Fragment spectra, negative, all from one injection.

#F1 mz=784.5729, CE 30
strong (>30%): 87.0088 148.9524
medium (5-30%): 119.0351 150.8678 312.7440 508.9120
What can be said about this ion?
No confident match or formula. tR 1127 s.

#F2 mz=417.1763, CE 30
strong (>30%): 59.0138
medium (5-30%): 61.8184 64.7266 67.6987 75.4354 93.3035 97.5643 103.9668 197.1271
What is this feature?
Best ion formula, uncertain: C19H29O10-. The spectrum may be mixed. tR 1137 s.
Peaks:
  m/z 59.0138 C2H3O2-

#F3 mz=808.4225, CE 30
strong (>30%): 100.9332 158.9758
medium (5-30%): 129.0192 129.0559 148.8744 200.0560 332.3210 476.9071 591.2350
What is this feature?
Not annotated. tR 1150 s.

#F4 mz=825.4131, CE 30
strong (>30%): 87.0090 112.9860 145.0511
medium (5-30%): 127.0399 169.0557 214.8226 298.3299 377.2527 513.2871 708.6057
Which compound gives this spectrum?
No annotation. tR 1150 s.

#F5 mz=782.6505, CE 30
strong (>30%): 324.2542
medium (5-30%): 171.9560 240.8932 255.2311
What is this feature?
Best ion formula, uncertain: C46H88NO8-. tR 1175 s.
Peaks:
  m/z 324.2542 C19H34NO3-

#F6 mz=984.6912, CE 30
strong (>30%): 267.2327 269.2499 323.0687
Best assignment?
Best ion formula, uncertain: C52H98F3NO10P-. This ion alone may not settle the call. tR 1185 s.
Peaks:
  m/z 267.2327 C17H31O2-

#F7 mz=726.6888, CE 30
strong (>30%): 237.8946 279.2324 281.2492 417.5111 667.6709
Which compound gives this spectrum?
Best ion formula, uncertain: C45H90NO5-. What was isolated is the M+2 isotope of that ion. tR 1189 s.

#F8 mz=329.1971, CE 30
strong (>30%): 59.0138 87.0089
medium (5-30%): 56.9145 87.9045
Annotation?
Best ion formula, uncertain: C17H29O6-. This ion alone may not settle the call. The spectrum may be mixed. tR 1191 s.
Peaks:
  m/z 59.0138 C2H3O2-
  m/z 87.0089 C3H3O3-

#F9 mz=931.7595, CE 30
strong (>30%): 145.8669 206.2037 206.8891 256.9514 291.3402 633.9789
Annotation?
Best ion formula, uncertain: C57H103O9-. Some main peaks are unassigned, so the spectrum may be mixed. tR 1197 s.

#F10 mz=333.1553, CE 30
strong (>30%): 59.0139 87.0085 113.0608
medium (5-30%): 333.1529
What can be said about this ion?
Best ion formula, uncertain: C15H25O8-. tR 1197 s.
Peaks:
  m/z 59.0139 C2H3O2-
  m/z 87.0085 C3H3O3-
  m/z 113.0608 C6H9O2-
  m/z 333.1529 precursor

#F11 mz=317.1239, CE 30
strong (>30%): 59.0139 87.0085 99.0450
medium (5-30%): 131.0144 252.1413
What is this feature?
Best ion formula, uncertain: C14H21O8-. The spectrum may be mixed. tR 1227 s.
Peaks:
  m/z 59.0139 C2H3O2-
  m/z 87.0085 C3H3O3-
  m/z 99.0450 C5H7O2-

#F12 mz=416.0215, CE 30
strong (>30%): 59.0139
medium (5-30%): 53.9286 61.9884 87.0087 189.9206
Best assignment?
Formula candidates: C13H10N3O13- 0.60; C14H14N3O8S2- 0.10. Assuming C13H10N3O13-: fragments: 87.0087 C3H3O3-, 59.0139 C2H3O2-. The spectrum may be mixed. tR 1228 s.

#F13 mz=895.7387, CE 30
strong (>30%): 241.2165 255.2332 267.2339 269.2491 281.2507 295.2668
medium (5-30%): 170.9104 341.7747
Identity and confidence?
Best ion formula, uncertain: C57H99O7-. tR 1229 s.
Peaks:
  m/z 241.2165 C15H29O2-
  m/z 255.2332 C16H31O2-
  m/z 267.2339 C17H31O2-
  m/z 269.2491 C17H33O2-

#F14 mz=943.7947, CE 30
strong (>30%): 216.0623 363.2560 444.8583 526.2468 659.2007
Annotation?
Best ion formula, uncertain: C59H107O8-. This scan alone may not settle the call. Some main peaks are unassigned, so the spectrum may be mixed. tR 1272 s.

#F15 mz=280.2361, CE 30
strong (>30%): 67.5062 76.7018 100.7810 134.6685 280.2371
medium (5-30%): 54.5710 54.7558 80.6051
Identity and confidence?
Best ion formula, uncertain: C18H31O2-. What was isolated is the M+1 isotope of that ion. tR 1302 s.

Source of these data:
Instrument: Thermo Orbitrap ID-X Tribrid
Run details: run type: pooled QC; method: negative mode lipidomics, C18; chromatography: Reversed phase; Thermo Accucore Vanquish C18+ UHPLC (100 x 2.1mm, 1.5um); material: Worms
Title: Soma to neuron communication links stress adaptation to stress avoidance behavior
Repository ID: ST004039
